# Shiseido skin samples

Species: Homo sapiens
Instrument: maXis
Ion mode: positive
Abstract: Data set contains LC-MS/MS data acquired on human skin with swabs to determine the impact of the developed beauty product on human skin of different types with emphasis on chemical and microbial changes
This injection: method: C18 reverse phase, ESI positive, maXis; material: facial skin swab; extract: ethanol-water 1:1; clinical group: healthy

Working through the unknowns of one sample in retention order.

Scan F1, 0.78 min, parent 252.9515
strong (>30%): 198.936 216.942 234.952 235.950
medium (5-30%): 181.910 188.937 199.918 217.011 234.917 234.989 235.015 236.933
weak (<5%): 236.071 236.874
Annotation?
Likely inorganic or metal-containing ion. Confidence 0.80.

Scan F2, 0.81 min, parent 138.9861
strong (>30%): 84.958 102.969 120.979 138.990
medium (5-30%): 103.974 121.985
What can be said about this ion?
Likely inorganic or metal-containing ion. A better scan would help confirm this. Confidence 0.77.

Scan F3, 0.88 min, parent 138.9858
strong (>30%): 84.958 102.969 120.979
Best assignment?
Likely inorganic or metal-containing ion. A better scan would help confirm this. Confidence 0.74.

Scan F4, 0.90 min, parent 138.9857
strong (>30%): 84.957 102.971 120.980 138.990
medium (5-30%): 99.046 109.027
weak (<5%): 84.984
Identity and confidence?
Likely inorganic or metal-containing ion. A better scan would help confirm this. Confidence 0.77.

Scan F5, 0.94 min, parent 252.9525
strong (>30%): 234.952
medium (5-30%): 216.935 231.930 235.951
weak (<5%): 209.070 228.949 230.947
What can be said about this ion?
Likely inorganic or metal-containing ion. Confidence 0.80.

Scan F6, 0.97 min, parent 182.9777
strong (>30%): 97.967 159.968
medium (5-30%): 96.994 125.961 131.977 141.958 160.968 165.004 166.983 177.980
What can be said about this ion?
Likely inorganic or metal-containing ion. Confidence 0.80.

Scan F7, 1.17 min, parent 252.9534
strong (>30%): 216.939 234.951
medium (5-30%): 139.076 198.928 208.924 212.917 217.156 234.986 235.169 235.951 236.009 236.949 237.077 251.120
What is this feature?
Likely inorganic or metal-containing ion. A better scan would help confirm this. Confidence 0.78.

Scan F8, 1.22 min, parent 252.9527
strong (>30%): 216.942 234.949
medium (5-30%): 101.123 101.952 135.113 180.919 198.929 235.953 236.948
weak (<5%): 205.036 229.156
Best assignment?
Likely inorganic or metal-containing ion. Confidence 0.80.

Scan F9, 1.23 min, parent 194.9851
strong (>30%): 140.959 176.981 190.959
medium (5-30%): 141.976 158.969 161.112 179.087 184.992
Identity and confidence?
Likely inorganic or metal-containing ion. A better scan would help confirm this. Confidence 0.72.

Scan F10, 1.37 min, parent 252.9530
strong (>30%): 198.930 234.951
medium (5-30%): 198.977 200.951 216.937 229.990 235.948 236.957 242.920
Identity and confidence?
Likely inorganic or metal-containing ion. Confidence 0.80.

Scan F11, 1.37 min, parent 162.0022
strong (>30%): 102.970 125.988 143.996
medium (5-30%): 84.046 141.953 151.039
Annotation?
Likely inorganic or metal-containing ion. A better scan would help confirm this. Confidence 0.75.

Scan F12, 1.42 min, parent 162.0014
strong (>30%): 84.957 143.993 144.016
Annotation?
Likely inorganic or metal-containing ion. A better scan would help confirm this. Confidence 0.75.

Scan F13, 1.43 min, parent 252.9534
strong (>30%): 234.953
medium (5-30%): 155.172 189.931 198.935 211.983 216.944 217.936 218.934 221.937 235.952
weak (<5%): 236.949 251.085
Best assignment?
Likely inorganic or metal-containing ion. Confidence 0.80.

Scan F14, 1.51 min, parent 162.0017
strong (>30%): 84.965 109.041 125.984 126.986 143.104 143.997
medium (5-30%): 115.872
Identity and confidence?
Likely inorganic or metal-containing ion. A better scan would help confirm this. Confidence 0.76.

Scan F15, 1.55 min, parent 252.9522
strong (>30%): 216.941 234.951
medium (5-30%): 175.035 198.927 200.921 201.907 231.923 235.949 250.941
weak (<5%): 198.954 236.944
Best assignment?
Likely inorganic or metal-containing ion. Confidence 0.80.

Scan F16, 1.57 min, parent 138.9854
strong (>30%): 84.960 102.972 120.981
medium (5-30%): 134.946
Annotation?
Likely inorganic or metal-containing ion. A better scan would help confirm this. Confidence 0.77.

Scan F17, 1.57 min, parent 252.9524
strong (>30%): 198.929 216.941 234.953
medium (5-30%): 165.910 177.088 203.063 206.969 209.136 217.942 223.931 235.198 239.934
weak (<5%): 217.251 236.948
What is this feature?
Likely inorganic or metal-containing ion. Confidence 0.80.

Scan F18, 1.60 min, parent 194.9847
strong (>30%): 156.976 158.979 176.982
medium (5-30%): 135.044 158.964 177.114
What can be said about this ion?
Likely inorganic or metal-containing ion. A better scan would help confirm this. Confidence 0.78.

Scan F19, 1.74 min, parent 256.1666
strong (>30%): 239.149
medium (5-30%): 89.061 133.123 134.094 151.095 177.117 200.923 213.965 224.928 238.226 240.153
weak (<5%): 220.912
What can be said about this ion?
Best ion formula, uncertain: C12H22N3O3+. This ion alone may not settle the call. Much of the strong signal is not assigned to this ion.

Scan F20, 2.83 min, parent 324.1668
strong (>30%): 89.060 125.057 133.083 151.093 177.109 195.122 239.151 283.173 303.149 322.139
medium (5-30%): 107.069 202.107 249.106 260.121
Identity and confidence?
Precursor loses C5H7NO3 to 195.122. By mass alone: 107.069 C4H11O3+, 89.060 C4H9O2+. Commonly read as 89.060 (polyethylene glycol unit), though other structures fit.

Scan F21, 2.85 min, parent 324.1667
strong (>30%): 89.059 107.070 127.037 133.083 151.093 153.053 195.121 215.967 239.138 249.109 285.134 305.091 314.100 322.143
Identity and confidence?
By mass alone: 107.070 C4H11O3+, 89.059 C4H9O2+. Commonly read as 89.059 (polyethylene glycol unit), though other structures fit.

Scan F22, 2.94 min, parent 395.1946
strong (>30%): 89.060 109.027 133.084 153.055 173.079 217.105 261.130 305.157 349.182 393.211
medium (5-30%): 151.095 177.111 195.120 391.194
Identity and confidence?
By mass alone: 89.060 C4H9O2+. Commonly read as 89.060 (polyethylene glycol unit), though other structures fit.

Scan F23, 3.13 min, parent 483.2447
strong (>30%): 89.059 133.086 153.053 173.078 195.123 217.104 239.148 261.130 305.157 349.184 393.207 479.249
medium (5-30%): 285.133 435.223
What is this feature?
Best ion formula, uncertain: C21H39O12+. Confidence 0.51.
Annotated peaks: 89.059 C4H9O2+; 133.086 C6H13O3+; 195.123 C8H19O5+; 239.148 C10H23O6+; 261.130 C19H17O+; 305.157 C14H25O7+; 349.184 C16H29O8+; 435.223 C20H35O10+

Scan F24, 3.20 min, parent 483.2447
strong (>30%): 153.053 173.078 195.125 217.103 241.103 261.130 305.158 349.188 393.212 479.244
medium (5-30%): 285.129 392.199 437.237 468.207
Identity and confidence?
Precursor loses CH2O2 to 437.237.

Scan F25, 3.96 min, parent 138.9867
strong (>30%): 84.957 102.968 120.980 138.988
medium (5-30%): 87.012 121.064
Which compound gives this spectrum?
Likely inorganic or metal-containing ion. A better scan would help confirm this. Confidence 0.71.

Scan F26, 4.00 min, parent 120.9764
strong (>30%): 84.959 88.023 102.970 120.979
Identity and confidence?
Likely inorganic or metal-containing ion. A better scan would help confirm this. Confidence 0.72.

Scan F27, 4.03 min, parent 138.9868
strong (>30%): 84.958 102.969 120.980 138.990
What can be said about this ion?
Likely inorganic or metal-containing ion. A better scan would help confirm this. Confidence 0.72.

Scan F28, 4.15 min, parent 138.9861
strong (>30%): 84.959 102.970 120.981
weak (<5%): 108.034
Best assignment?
Likely inorganic or metal-containing ion. A better scan would help confirm this. Confidence 0.76.

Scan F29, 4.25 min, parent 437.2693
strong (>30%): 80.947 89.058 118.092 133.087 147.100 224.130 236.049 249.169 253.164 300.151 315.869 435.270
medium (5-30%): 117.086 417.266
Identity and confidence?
Precursor loses HF to 417.266. By mass alone: 89.058 C4H9O2+. Commonly read as 89.058 (polyethylene glycol unit), though other structures fit.
